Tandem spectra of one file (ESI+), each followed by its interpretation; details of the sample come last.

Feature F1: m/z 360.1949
81.0728 / 229; 104.0548 / 288; 110.0701 / 199 (C5H8N3+); 116.0718 / 999 (C5H10NO2+); 120.0812 / 483 (C8H10N+); 169.1366 / 169; 182.0809 / 245 (C9H12NO3+); 183.0931 / 796; 185.1126 / 186 (C9H17N2S+); 213.1281 / 690 (C15H17O+); 215.1230 / 288 (C10H19N2OS+); 217.1333 / 605 (C13H17N2O+); 227.1296 / 178 (C12H19O4+); 228.1051 / 161 (C11H18NO2S+); 231.1192 / 199 (C15H19S+); 245.1319 / 754 (C11H21N2O2S+); 246.1291 / 216; 247.1427 / 275 (C14H19N2O2+); 267.1268 / 216; 274.1068 / 245; 323.1971 / 195; 331.1666 / 216 (C15H27N2O4S+ loss of CH3N); 340.8323 / 207; 344.1734 / 233; 344.2108 / 207; 358.1775 / 334; 358.2225 / 372; 360.1974 / 813 (precursor)
Best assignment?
Likely formula C16H29N3O4S ([M+H]+, ion C16H30N3O4S+). This scan alone may not settle the call. (p = 0.89). RT 3.0 min.

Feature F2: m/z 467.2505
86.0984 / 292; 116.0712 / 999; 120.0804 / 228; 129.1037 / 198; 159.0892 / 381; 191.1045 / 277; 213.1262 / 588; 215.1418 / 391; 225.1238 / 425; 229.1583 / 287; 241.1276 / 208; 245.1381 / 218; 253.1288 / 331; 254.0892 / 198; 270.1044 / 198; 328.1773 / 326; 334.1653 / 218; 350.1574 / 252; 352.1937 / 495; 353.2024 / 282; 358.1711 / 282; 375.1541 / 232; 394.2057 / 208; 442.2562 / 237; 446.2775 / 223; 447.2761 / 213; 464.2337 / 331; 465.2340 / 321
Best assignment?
Small ions: 129.1037 C6H13N2O+, 116.0712 C5H10NO2+. RT 3.0 min.

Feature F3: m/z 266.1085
84.0460 / 57 (C4H6NO+); 93.0690 / 40 (C7H9+); 120.0815 / 89 (C8H10N+); 122.1043 / 49; 134.0117 / 49; 134.0450 / 134 (C5H4N5+); 151.1235 / 63 (C9H15N2+); 152.0596 / 57; 156.0593 / 43 (C6H10N3S+); 165.0228 / 127 (C6H5N4S+); 167.1138 / 40; 170.1058 / 45; 182.0230 / 49; 182.0497 / 672 (C6H8N5S+ loss of C5H8O); 183.1459 / 40; 185.0722 / 45; 194.0495 / 98 (C7H8N5S+ loss of C4H8O); 203.1233 / 41; 219.0631 / 49; 236.0812 / 38; 241.0971 / 46; 244.0276 / 86; 247.1310 / 46; 248.1013 / 152; 249.0997 / 103; 252.3042 / 81; 254.1064 / 46; 266.1082 / 999 (precursor)
What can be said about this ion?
Tentatively CSc1nc(NCC=C(C)CO)c2[nH]cnc2n1 (C11H15N5OS, [M+H]+). (p = 0.68). RT 3.0 min.
Possible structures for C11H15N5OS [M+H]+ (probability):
CSc1nc(NCC=C(C)CO)c2[nH]cnc2n1 0.68
other 0.32

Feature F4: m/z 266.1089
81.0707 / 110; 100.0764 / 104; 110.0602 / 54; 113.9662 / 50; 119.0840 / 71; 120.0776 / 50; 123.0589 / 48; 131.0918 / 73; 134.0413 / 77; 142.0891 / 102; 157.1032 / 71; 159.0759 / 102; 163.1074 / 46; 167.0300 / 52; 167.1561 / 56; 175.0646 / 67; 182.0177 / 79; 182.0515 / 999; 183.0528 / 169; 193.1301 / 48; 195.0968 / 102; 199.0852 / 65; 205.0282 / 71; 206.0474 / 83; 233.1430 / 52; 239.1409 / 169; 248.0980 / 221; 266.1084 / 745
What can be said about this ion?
Neutral losses: H2O to 248.0980. Small ions: 81.0707 C6H9+. RT 3.0 min.

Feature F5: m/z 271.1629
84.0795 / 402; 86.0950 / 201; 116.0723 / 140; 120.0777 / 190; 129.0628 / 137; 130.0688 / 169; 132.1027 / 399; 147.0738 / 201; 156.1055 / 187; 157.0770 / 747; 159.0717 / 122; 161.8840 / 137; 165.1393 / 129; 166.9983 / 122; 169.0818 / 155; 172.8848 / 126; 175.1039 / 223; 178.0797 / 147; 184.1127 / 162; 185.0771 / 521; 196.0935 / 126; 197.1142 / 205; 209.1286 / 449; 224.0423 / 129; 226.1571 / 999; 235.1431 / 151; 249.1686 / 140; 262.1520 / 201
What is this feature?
Neutral losses: 2 H2O to 235.1431. Small ions: 116.0723 C5H10NO2+, 86.0950 C5H12N+, 84.0795 C5H10N+. Possible markers: 86.0950 (leucine or isoleucine immonium), 84.0795 (lysine or pipecolate immonium). RT 3.0 min.

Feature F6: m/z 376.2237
86.0939 / 155; 116.0727 / 292; 120.0809 / 238 (C8H10N+); 130.0486 / 116 (C5H8NO3+); 130.0656 / 171 (C9H8N+); 157.1328 / 140 (C8H17N2O+); 171.1095 / 165; 188.0727 / 155; 202.0897 / 134; 212.1599 / 113; 217.1308 / 213; 226.0681 / 125; 229.1563 / 207; 231.0775 / 158 (C12H11N2O3+); 231.1122 / 146 (C13H15N2O2+); 239.1251 / 125; 245.1274 / 213 (C14H17N2O2+); 261.1234 / 180 (C14H17N2O3+); 263.1394 / 691 (C14H19N2O3+); 292.1217 / 116; 303.1181 / 113; 304.1733 / 125; 315.1734 / 140 (C18H23N2O3+ loss of C2H7NO); 333.1944 / 140; 358.2272 / 119; 370.2281 / 116; 374.1975 / 231; 376.2239 / 999 (precursor)
Best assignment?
Likely formula C20H29N3O4 ([M+H]+, ion C20H30N3O4+). This scan alone may not settle the call. (p = 0.73). RT 3.1 min.
Possible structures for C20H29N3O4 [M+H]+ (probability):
Ile-Phe-Pro, CCC(C)C(N)C(=O)NC(Cc1ccccc1)C(=O)N1CCCC1C(=O)O 0.10
Leu-Phe-Pro, CC(C)CC(N)C(=O)NC(Cc1ccccc1)C(=O)N1CCCC1C(=O)O 0.10
Phe-Leu-Pro, CC(C)CC(NC(=O)C(N)Cc1ccccc1)C(=O)N1CCCC1C(=O)O 0.07
Phe-Ile-Pro, CCC(C)C(NC(=O)C(N)Cc1ccccc1)C(=O)N1CCCC1C(=O)O 0.06
Phe-Pro-Ile, CCC(C)C(NC(=O)C1CCCN1C(=O)C(N)Cc1ccccc1)C(=O)O 0.05
other 0.62

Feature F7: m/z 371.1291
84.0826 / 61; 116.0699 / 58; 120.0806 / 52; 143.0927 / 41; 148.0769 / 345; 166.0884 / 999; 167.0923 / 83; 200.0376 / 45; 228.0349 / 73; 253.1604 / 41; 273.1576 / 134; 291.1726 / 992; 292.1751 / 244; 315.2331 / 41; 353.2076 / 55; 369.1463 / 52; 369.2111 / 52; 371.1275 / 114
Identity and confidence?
Neutral losses: SO3 to 291.1726. Small ions: 116.0699 C5H10NO2+. Ranked ion formulas (unconfirmed): C16H23N2O6S+ 0.13. RT 3.1 min.

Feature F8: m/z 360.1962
86.0959 / 178 (C5H12N+); 120.0819 / 98 (C8H10N+); 148.0482 / 50; 164.0778 / 50; 170.0729 / 50; 187.0880 / 47; 195.1198 / 52 (C12H19S+); 199.1778 / 76; 201.1053 / 99 (C9H17N2OS+); 209.1277 / 62 (C11H17N2O2+); 209.1527 / 53 (C13H21O2+); 223.0904 / 61; 225.1227 / 47 (C11H17N2O3+); 227.1018 / 62 (C10H15N2O4+); 227.1763 / 107 (C12H23N2O2+); 229.1036 / 147 (C15H17S+); 229.1549 / 912 (C11H21N2O3+); 230.1583 / 57; 231.0752 / 50; 239.1084 / 75; 243.1107 / 54; 243.1492 / 52 (C15H19N2O+); 329.1132 / 62; 342.0121 / 49; 358.1727 / 109; 358.1967 / 65; 358.2373 / 91; 360.1968 / 999 (precursor)
Which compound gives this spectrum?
Best ion formula, uncertain: C16H30N3O4S+. This scan alone may not settle the call. (p = 0.72). RT 3.1 min.
Possible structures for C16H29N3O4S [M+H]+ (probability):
Met-Pro-Ile, CCC(C)C(NC(=O)C1CCCN1C(=O)C(N)CCSC)C(=O)O 0.24
Met-Pro-Leu, CSCCC(N)C(=O)N1CCCC1C(=O)NC(CC(C)C)C(=O)O 0.05
other 0.71

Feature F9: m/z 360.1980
86.0940 / 46; 98.0304 / 39; 104.0535 / 120 (C4H10NS+); 116.0706 / 42 (C5H10NO2+); 120.0811 / 97 (C8H10N+); 133.0341 / 44; 136.0662 / 51; 181.0981 / 46 (C9H13N2O2+); 183.1534 / 63; 199.1865 / 110; 201.1237 / 61 (C9H17N2O3+); 212.0805 / 52; 227.1756 / 124 (C12H23N2O2+); 228.1771 / 44; 229.1022 / 100; 229.1243 / 61; 229.1560 / 943 (C11H21N2O3+); 230.1594 / 112; 243.1116 / 58; 325.2020 / 41; 342.1852 / 53 (C16H28N3O3S+ loss of H2O); 358.1852 / 41; 358.2263 / 56; 358.2683 / 54; 360.1974 / 999 (precursor)
Which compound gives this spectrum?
Best ion formula, uncertain: C16H30N3O4S+. This scan alone may not settle the call. (p = 0.70). RT 3.1 min.
Possible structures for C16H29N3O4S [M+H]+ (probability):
Met-Pro-Ile, CCC(C)C(NC(=O)C1CCCN1C(=O)C(N)CCSC)C(=O)O 0.24
Met-Pro-Leu, CSCCC(N)C(=O)N1CCCC1C(=O)NC(CC(C)C)C(=O)O 0.05
other 0.71

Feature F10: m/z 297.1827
85.0621 / 46; 104.0514 / 46; 110.0712 / 64; 120.0821 / 101 (C8H10N+); 130.9876 / 54; 136.0881 / 48; 152.1078 / 46 (C9H14NO+); 154.1230 / 487 (C9H16NO+); 155.1217 / 46; 161.0630 / 56; 164.0847 / 48; 175.0164 / 51; 176.9944 / 51; 180.0593 / 56; 182.1191 / 999 (C10H16NO2+); 183.1250 / 117; 199.1181 / 64; 205.0896 / 54; 205.1246 / 279; 233.1195 / 83 (C14H17O3+ loss of CH8N2O); 235.0912 / 73; 244.9053 / 69; 269.2862 / 71; 277.1426 / 53; 291.1255 / 56; 295.1585 / 53; 295.1948 / 53; 297.1803 / 97 (precursor)
Best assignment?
Likely formula C15H24N2O4 ([M+H]+, ion C15H25N2O4+). This scan alone may not settle the call. (p = 0.81). RT 3.1 min.

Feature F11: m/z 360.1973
84.0792 / 44 (C5H10N+); 86.0600 / 44 (C4H8NO+); 86.0955 / 157 (C5H12N+); 104.0540 / 87 (C4H10NS+); 116.0707 / 156 (C5H10NO2+); 120.0816 / 55 (C8H10N+); 126.1307 / 43; 130.0670 / 48 (C6H12NS+); 132.1052 / 96; 141.1027 / 57 (C7H13N2O+); 150.0562 / 49 (C8H8NO2+); 163.1005 / 51; 166.0897 / 54 (C6H16NO2S+); 185.0753 / 54 (C8H13N2OS+); 211.1418 / 51 (C11H19N2O2+); 212.0759 / 53 (C10H14NO2S+); 215.1220 / 46 (C10H19N2OS+); 229.1118 / 73; 229.1555 / 999 (C11H21N2O3+); 230.1590 / 103; 243.1142 / 46 (C11H19N2O2S+); 286.1081 / 54 (C13H20NO4S+ loss of C3H10N2); 316.1393 / 44; 324.2344 / 44; 339.2324 / 45; 341.2066 / 64; 358.1671 / 56; 360.1964 / 707 (precursor)
What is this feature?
Best ion formula, uncertain: C16H30N3O4S+. This scan alone may not settle the call. (p = 0.69). RT 3.1 min.
Possible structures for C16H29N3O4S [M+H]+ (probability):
Met-Pro-Ile, CCC(C)C(NC(=O)C1CCCN1C(=O)C(N)CCSC)C(=O)O 0.24
Met-Pro-Leu, CSCCC(N)C(=O)N1CCCC1C(=O)NC(CC(C)C)C(=O)O 0.05
other 0.71

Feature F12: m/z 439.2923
86.0952 / 311 (C5H12N+); 116.0712 / 178 (C5H10NO2+); 117.0726 / 68; 120.0814 / 114 (C8H10N+); 126.0539 / 114 (C6H8NO2+); 131.0769 / 94; 183.0863 / 75 (C7H11N4O2+); 196.0990 / 72; 211.1468 / 248 (C16H19+); 213.1251 / 80; 215.1225 / 79; 229.1559 / 651 (C11H21N2O3+); 230.1595 / 79; 239.0798 / 213; 256.1057 / 77; 281.1180 / 68; 295.1662 / 89; 324.2355 / 73; 325.1190 / 72; 326.2106 / 248; 327.2083 / 66 (C20H27N2O2+); 380.2328 / 72; 419.1577 / 105; 420.1558 / 86; 437.1477 / 66; 437.2072 / 103; 437.2643 / 98; 439.2926 / 999 (precursor)
Which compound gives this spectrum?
Likely formula C22H38N4O5 ([M+H]+, ion C22H39N4O5+). Likely class: Polypeptides. This scan alone may not settle the call. (p = 0.90). RT 3.1 min.
Possible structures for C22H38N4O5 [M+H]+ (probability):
CCC(C)C(N)C(=O)N1CCCC1C(=O)NC(CC(C)C)C(=O)N1CCCC1C(=O)O (in silico) 0.06
CC(C)CC(N)C(=O)N1CCCC1C(=O)NC(CC(C)C)C(=O)N1CCCC1C(=O)O (in silico) 0.05
CCC(C)C(NC(=O)C1CCCN1C(=O)C(N)CC(C)C)C(=O)N1CCCC1C(=O)O (in silico) 0.03
other 0.86

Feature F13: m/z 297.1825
116.0731 / 46; 154.1225 / 347 (C9H16NO+); 182.1180 / 999 (C10H16NO2+); 183.1194 / 74; 297.1787 / 100 (precursor)
Annotation?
Likely formula C15H24N2O4 ([M+H]+, ion C15H25N2O4+). (p = 0.71). RT 3.1 min.

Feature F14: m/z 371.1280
148.0769 / 297 (C9H10NO+); 166.0872 / 999 (C9H12NO2+); 167.0907 / 132; 208.0620 / 66; 228.0312 / 98 (C9H10NO4S+); 273.1598 / 109 (C16H21N2O2+ loss of H2O4S); 291.1717 / 550 (C16H23N2O3+ loss of SO3); 292.1765 / 183; 371.1265 / 46 (precursor)
What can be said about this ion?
Best ion formula, uncertain: C16H23N2O6S+. Another ion of the same compound would help confirm this. (p = 0.54). RT 3.1 min.

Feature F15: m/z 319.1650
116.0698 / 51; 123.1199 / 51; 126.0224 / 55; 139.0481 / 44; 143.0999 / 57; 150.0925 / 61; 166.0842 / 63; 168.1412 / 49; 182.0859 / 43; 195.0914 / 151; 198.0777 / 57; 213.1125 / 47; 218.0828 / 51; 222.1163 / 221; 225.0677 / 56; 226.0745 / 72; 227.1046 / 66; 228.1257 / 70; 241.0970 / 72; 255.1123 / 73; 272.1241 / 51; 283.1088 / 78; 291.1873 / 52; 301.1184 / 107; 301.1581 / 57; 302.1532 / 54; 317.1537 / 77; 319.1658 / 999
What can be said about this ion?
Best ion formula, uncertain: C17H23N2O4+. This scan alone may not settle the call. RT 3.2 min.

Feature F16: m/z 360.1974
81.0685 / 62 (C6H9+); 86.0941 / 80; 104.0516 / 101 (C4H10NS+); 116.0731 / 152; 119.0495 / 57 (C8H7O+); 132.1018 / 79 (C6H14NO2+); 147.1185 / 54; 165.0880 / 52 (C5H13N2O4+); 180.0995 / 52 (C5H14N3O4+); 185.0763 / 51; 201.0983 / 89; 201.1173 / 95; 202.1097 / 61; 227.1716 / 57; 227.9501 / 54; 229.0999 / 81 (C10H17N2O2S+); 229.1560 / 999 (C11H21N2O3+); 230.1548 / 81; 261.1437 / 59 (C15H21N2S+ loss of CH9NO4); 291.0840 / 55; 301.1588 / 60 (C14H25N2O3S+ loss of C2H5NO); 340.1213 / 48; 341.1959 / 52; 343.1617 / 62; 345.2402 / 51; 358.2154 / 109; 358.2679 / 65; 360.1953 / 394 (precursor)
Identity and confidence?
Best ion formula, uncertain: C16H30N3O4S+. This scan alone may not settle the call. (p = 0.67). RT 3.2 min.
Possible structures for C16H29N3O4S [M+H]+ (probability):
Met-Pro-Ile, CCC(C)C(NC(=O)C1CCCN1C(=O)C(N)CCSC)C(=O)O 0.24
Met-Pro-Leu, CSCCC(N)C(=O)N1CCCC1C(=O)NC(CC(C)C)C(=O)O 0.05
other 0.71

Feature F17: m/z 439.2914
116.0713 / 135 (C5H10NO2+); 120.0835 / 105; 126.0539 / 108 (C6H8NO2+); 130.0619 / 65 (C4H8N3O2+); 139.1172 / 61; 155.0853 / 61 (C12H11+); 155.1635 / 54; 159.1210 / 62; 183.1513 / 139; 199.1788 / 78 (C11H23N2O+); 201.1235 / 62 (C9H17N2O3+); 208.0729 / 55; 211.1133 / 64 (C15H15O+); 211.1472 / 71 (C16H19+); 213.1298 / 57; 216.1018 / 61 (C13H14NO2+); 229.1550 / 409 (C11H21N2O3+); 234.1307 / 54; 239.0781 / 75 (C9H11N4O4+); 284.0591 / 54; 317.1121 / 82; 326.2090 / 490; 421.1560 / 54; 421.2487 / 77; 431.7030 / 87; 437.1309 / 54; 437.2462 / 84; 439.2934 / 999 (precursor)
Identity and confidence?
Likely formula C22H38N4O5 ([M+H]+, ion C22H39N4O5+). This scan alone may not settle the call. (p = 0.93). RT 3.2 min.
Possible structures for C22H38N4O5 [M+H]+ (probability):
CCC(C)C(N)C(=O)N1CCCC1C(=O)NC(CC(C)C)C(=O)N1CCCC1C(=O)O (in silico) 0.06
CC(C)CC(N)C(=O)N1CCCC1C(=O)NC(CC(C)C)C(=O)N1CCCC1C(=O)O (in silico) 0.06
CCC(C)C(NC(=O)C1CCCN1C(=O)C(N)CC(C)C)C(=O)N1CCCC1C(=O)O (in silico) 0.04
other 0.84

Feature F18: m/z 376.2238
86.0979 / 134 (C5H12N+); 98.0599 / 151 (C5H8NO+); 104.9649 / 87; 117.0706 / 117 (C9H9+); 120.0787 / 425; 129.0720 / 115; 132.1024 / 106 (C6H14NO2+); 148.0761 / 94 (C9H10NO+); 152.0768 / 104; 164.1110 / 87; 173.0720 / 193 (C10H9N2O+); 178.1341 / 87 (C10H16N3+); 188.0791 / 96; 210.1285 / 138 (C15H16N+); 218.0473 / 119; 229.1553 / 429 (C11H21N2O3+); 230.1073 / 87; 245.1329 / 123 (C19H17+); 257.1943 / 100; 263.1355 / 310; 266.1329 / 117; 292.1792 / 102 (C19H22N3+ loss of CH8O4); 323.2029 / 142; 357.1669 / 102; 357.2335 / 125; 360.1718 / 89; 374.2059 / 123; 376.2253 / 999 (precursor)
Identity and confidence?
Likely formula C20H29N3O4 ([M+H]+, ion C20H30N3O4+). This scan alone may not settle the call. (p = 0.76). RT 3.2 min.
Possible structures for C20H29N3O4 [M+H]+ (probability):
Phe-Pro-Ile, CCC(C)C(NC(=O)C1CCCN1C(=O)C(N)Cc1ccccc1)C(=O)O 0.11
Leu-Phe-Pro, CC(C)CC(N)C(=O)NC(Cc1ccccc1)C(=O)N1CCCC1C(=O)O 0.06
Pro-Phe-Ile, CCC(C)C(NC(=O)C(Cc1ccccc1)NC(=O)C1CCCN1)C(=O)O 0.05
other 0.78

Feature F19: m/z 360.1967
104.0523 / 162 (C4H10NS+); 116.0715 / 168 (C5H10NO2+); 117.0737 / 144 (C6H13S+); 119.0793 / 83; 124.0760 / 103 (C7H10NO+); 137.0970 / 128 (C9H13O+); 139.0466 / 97; 146.0992 / 94 (C7H16NS+); 150.0625 / 79; 163.1116 / 101 (C11H15O+); 171.0599 / 110 (C7H11N2OS+); 179.1131 / 110; 181.1044 / 112 (C11H17S+); 199.1829 / 85; 201.1086 / 189; 229.0725 / 119; 229.0989 / 135 (C10H17N2O2S+); 229.1593 / 838; 230.1553 / 191; 233.0998 / 85 (C14H17OS+); 241.1650 / 81; 279.1628 / 81 (C13H27O4S+ loss of C3H3N3); 341.0802 / 103; 341.1326 / 103; 343.1707 / 155 (C16H27N2O4S+ loss of NH3); 358.1737 / 92; 358.2411 / 198; 360.1978 / 999 (precursor)
What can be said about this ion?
Likely formula C16H29N3O4S ([M+H]+, ion C16H30N3O4S+). This scan alone may not settle the call. (p = 0.76). RT 3.2 min.
Possible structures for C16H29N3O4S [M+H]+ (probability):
Met-Pro-Ile, CCC(C)C(NC(=O)C1CCCN1C(=O)C(N)CCSC)C(=O)O 0.16
Met-Pro-Leu, CSCCC(N)C(=O)N1CCCC1C(=O)NC(CC(C)C)C(=O)O 0.12
other 0.72

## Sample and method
Sample origin: Mus musculus
Mass spectrometer: maXis
Treatment: high-fat diet
Material: feces
Method: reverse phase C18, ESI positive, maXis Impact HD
Health: NASH, obese, no b or t cells
Genotype: Rag1 knockout
Time: 11 months
Antibiotics: none
Strain: C57Bl/6
Extract: ethanol-water (9:1)
Title: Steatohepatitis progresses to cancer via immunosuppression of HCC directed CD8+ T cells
